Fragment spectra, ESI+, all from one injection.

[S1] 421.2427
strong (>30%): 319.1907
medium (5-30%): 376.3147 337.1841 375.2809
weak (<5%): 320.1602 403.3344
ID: Formula candidates: C20H37O9+ (56% of fragment height). tR 11.1 min.

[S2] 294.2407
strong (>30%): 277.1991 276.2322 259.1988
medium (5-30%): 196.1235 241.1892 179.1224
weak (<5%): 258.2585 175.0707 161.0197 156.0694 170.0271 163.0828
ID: The ion is C18H32NO2+. This scan alone may not settle the call. Much of the strong signal is not assigned to this ion. tR 10.6 min.

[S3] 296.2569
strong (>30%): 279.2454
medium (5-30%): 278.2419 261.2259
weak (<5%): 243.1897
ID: The ion is C18H34NO2+. Much of the strong signal is not assigned to this ion. tR 10.5 min.

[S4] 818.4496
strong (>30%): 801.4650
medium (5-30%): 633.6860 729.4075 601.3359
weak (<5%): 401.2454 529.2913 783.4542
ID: Ion formula probably C40H68NO16+. This scan alone may not settle the call. Much of the strong signal is not assigned to this ion. tR 10.8 min.

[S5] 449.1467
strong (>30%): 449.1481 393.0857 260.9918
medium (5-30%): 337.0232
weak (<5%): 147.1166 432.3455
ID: Neutral losses: C4H8 to 393.0857. Formula candidates: C20H25N4O6S+ (84% of fragment height). tR 11.3 min.

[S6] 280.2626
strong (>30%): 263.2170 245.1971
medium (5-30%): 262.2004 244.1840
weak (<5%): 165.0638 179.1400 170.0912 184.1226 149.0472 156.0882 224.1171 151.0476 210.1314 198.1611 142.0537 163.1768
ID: The ion is C18H34NO+. This scan alone may not settle the call. Much of the strong signal is not assigned to this ion. tR 11.3 min.

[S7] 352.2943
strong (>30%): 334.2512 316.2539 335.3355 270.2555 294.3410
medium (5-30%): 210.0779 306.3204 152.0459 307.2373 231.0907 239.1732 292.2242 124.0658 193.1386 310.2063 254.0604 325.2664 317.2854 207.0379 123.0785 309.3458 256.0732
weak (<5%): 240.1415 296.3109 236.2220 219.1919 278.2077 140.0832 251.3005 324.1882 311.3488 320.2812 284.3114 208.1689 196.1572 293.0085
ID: Ion formula probably C20H38N3O2+. This scan alone may not settle the call. Much of the strong signal is not assigned to this ion. tR 10.9 min.

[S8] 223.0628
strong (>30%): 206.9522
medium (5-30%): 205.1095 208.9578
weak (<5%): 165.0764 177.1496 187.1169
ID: Reads as siloxane background ion. This scan alone may not settle the call. (p = 0.93). tR 11.2 min.

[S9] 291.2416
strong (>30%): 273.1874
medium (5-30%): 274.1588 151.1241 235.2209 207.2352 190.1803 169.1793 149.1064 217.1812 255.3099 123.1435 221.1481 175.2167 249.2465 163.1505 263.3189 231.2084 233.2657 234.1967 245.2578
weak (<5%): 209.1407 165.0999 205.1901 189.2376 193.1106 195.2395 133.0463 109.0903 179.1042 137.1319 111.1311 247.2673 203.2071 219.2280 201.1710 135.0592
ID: Ion formula probably C18H31N2O+. This scan alone may not settle the call. Much of the strong signal is not assigned to this ion. tR 10.5 min.

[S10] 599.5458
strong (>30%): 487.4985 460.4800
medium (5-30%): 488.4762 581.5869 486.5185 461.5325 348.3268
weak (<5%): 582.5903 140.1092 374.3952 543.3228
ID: The ion is C35H67N8+. This scan alone may not settle the call. tR 11.1 min.

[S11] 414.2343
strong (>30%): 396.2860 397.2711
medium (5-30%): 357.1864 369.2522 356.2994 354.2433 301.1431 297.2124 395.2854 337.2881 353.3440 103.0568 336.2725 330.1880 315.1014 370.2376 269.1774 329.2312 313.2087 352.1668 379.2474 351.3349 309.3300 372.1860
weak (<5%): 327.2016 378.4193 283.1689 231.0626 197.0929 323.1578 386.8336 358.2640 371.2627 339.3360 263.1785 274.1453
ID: The ion is C21H33N3NaO4+. Another ion of the same compound would help confirm this. tR 10.6 min.

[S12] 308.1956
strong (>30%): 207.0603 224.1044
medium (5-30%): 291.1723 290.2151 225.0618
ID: Ion formula probably C16H26N3O3+. This scan alone may not settle the call. Much of the strong signal is not assigned to this ion. tR 10.7 min.

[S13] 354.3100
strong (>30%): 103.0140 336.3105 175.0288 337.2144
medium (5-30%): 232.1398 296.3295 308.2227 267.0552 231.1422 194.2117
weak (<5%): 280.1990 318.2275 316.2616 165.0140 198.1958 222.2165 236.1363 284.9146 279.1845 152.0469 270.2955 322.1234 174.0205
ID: Reads as siloxane background ion. This scan alone may not settle the call. (p = 0.93). tR 10.9 min.

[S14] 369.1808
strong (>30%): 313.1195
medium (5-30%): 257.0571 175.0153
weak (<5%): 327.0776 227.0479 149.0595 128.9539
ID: Ion formula probably C21H25N2O4+. This scan alone may not settle the call. tR 11.1 min.

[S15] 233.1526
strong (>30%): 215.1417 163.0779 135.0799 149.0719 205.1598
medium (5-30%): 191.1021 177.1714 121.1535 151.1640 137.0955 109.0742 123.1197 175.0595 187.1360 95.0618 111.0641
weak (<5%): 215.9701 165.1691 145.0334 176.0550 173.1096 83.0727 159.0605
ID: The ion is C15H21O2+. tR 10.7 min.

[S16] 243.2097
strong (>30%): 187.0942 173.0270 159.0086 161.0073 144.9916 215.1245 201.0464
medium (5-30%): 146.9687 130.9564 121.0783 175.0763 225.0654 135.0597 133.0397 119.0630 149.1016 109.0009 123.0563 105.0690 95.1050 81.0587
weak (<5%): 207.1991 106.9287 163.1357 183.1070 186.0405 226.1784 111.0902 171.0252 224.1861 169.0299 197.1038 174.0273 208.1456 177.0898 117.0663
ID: The ion is C18H27+. This scan alone may not settle the call. Much of the strong signal is not assigned to this ion. tR 10.7 min.

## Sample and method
Sample origin: Homo sapiens
Acquired on: LTQ Orbitrap Velos
Material: Calu-3 2B4 cells
Time: 18 hours
Treatment: mock infection
Method: lipidomics, positive mode
Title: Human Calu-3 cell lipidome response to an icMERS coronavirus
